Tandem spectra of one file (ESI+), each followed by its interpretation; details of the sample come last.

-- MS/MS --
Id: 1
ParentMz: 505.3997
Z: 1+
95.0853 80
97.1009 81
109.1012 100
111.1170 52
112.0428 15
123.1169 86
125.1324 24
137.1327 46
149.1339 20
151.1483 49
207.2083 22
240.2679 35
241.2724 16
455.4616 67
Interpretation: Ion formula probably C30H53N2O4+. This scan alone may not settle the call. Elutes at 62.0 min.
Peak assignments: m/z 95.0853 C7H11+; m/z 97.1009 C7H13+; m/z 109.1012 C8H13+; m/z 111.1170 C8H15+; m/z 123.1169 C9H15+; m/z 125.1324 C9H17+; m/z 137.1327 C10H17+; m/z 151.1483 C11H19+; m/z 240.2679 C16H34N+

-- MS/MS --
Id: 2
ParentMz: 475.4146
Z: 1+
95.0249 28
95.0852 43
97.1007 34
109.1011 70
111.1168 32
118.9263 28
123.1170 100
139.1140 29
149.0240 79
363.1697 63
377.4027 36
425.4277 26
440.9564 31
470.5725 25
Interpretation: Ion formula probably C31H55O3+. Elutes at 62.2 min.

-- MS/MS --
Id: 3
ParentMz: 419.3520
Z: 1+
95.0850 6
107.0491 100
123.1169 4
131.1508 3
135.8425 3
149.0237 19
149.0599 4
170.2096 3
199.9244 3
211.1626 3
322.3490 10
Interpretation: [M+H]+ of C27H46O3; a weak lead is octadecyl 3-(4-hydroxyphenyl)propanoate, CCCCCCCCCCCCCCCCCCOC(=O)CCc1ccc(O)cc1 or something close to it. Elutes at 62.3 min.
Peak assignments: m/z 95.0850 C7H11+; m/z 107.0491 C7H7O+; m/z 149.0599 C9H9O2+
Ranked candidates for C27H46O3 [M+H]+: octadecyl 3-(4-hydroxyphenyl)propanoate, CCCCCCCCCCCCCCCCCCOC(=O)CCc1ccc(O)cc1 0.55; decyl 3-(3,5-ditert-butyl-4-hydroxyphenyl)propanoate, CCCCCCCCCCOC(=O)CCc1cc(C(C)(C)C)c(O)c(C(C)(C)C)c1 0.04; something else 0.41

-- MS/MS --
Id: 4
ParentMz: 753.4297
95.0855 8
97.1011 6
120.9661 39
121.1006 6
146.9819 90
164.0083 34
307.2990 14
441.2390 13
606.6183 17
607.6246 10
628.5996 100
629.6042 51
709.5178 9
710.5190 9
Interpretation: Small ions: 97.1011 C7H13+, 95.0855 C7H11+. Elutes at 62.3 min.

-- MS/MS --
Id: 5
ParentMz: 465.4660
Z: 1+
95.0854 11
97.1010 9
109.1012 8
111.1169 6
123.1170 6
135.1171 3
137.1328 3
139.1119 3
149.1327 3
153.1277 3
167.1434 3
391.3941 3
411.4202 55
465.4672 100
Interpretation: Ion formula probably C31H61O2+. Another ion of the same compound would help confirm this. Elutes at 62.6 min.
Peak assignments: m/z 95.0854 C7H11+; m/z 97.1010 C7H13+; m/z 109.1012 C8H13+; m/z 111.1169 C8H15+; m/z 123.1170 C9H15+; m/z 135.1171 C10H15+; m/z 137.1328 C10H17+; m/z 139.1119 C9H15O+; m/z 149.1327 C11H17+; m/z 153.1277 C10H17O+; m/z 167.1434 C11H19O+; m/z 391.3941 C27H51O+; m/z 411.4202 C27H55O2+; m/z 465.4672 precursor

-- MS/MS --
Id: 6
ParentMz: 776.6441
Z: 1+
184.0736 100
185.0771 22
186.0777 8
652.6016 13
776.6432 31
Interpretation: Ion formula probably C44H89NO7P+. What was isolated is the M+2 isotope of that ion. Elutes at 62.6 min.

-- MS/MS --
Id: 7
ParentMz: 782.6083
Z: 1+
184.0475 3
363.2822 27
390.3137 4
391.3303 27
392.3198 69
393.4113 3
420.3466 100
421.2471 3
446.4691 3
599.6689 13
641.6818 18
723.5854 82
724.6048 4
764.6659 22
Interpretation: Composition C45H85NO7P+; not identified further. Likely class: Glycerophospholipids. This scan alone may not settle the call. Elutes at 62.6 min.
Peak assignments: m/z 420.3466 C26H46NO3+

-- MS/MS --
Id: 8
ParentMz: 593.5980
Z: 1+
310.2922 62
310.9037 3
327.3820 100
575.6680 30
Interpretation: Ion formula probably C38H77N2O2+. This scan alone may not settle the call. Much of the strong signal is not assigned to this ion. Elutes at 62.7 min.

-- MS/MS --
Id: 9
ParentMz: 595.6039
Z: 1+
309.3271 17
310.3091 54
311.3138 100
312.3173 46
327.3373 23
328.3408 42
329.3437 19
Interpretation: Ion formula probably C38H77N2O2+. What was isolated is the M+2 isotope of that ion. Elutes at 62.8 min.

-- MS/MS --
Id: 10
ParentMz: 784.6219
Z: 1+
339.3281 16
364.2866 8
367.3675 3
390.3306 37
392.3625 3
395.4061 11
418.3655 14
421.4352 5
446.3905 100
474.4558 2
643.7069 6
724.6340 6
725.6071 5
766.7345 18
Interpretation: [M+H]+ of PE O-40:3, C45H86NO7P. This scan alone may not settle the call. Elutes at 63.2 min.

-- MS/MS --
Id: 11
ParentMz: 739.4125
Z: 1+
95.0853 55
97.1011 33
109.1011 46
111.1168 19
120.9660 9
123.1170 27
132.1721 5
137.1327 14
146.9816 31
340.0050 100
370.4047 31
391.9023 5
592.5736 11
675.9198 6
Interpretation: Small ions: 137.1327 C10H17+, 123.1170 C9H15+, 111.1168 C8H15+, 109.1011 C8H13+, 97.1011 C7H13+, 95.0853 C7H11+. Elutes at 63.2 min.

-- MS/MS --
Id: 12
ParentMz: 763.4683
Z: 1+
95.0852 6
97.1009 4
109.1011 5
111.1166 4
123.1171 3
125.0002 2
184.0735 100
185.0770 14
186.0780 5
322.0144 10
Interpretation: Small ions: 109.1011 C8H13+, 95.0852 C7H11+. Elutes at 63.3 min.

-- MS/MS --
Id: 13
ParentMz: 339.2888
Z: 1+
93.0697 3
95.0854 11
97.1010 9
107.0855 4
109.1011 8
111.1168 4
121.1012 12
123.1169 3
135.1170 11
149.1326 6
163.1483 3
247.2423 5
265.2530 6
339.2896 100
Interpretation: Ion C21H39O3+, likely [M+H-H2O]+ of C21H40O4; structure open. Elutes at 63.4 min.
Peak assignments: m/z 93.0697 C7H9+; m/z 95.0854 C7H11+; m/z 97.1010 C7H13+; m/z 107.0855 C8H11+; m/z 109.1011 C8H13+; m/z 111.1168 C8H15+; m/z 121.1012 C9H13+; m/z 123.1169 C9H15+; m/z 135.1170 C10H15+; m/z 149.1326 C11H17+; m/z 163.1483 C12H19+; m/z 247.2423 C18H31+; m/z 265.2530 C18H33O+; m/z 339.2896 precursor

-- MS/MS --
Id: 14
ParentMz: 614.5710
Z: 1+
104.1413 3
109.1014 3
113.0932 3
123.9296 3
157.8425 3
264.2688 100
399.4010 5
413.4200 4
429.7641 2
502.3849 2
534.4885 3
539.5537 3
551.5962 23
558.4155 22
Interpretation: A weak lead: Cer 37:0;O4, C37H75NO5, [M+H]+. Elutes at 63.4 min.
Peak assignments: m/z 264.2688 C18H34N+

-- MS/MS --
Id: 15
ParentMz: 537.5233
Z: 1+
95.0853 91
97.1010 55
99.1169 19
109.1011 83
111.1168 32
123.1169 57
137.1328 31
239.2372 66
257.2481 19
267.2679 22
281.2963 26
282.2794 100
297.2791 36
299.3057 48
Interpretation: Ion formula probably C35H69O3+. Another ion of the same compound would help confirm this. Elutes at 63.4 min.
Peak assignments: m/z 95.0853 C7H11+; m/z 97.1010 C7H13+; m/z 99.1169 C7H15+; m/z 109.1011 C8H13+; m/z 111.1168 C8H15+; m/z 123.1169 C9H15+; m/z 137.1328 C10H17+; m/z 239.2372 C16H31O+; m/z 257.2481 C16H33O2+; m/z 267.2679 C18H35O+; m/z 297.2791 C19H37O2+

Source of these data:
Organism or sample type: Homo sapiens
Acquired on: LTQ Orbitrap Velos
Preparation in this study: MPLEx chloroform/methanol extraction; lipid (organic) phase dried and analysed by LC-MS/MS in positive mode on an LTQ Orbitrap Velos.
Treatment: icMERS-CoV infection
Material: Calu-3 2B4 cells
Time: 18 hours
Method: lipidomics, positive mode
Project: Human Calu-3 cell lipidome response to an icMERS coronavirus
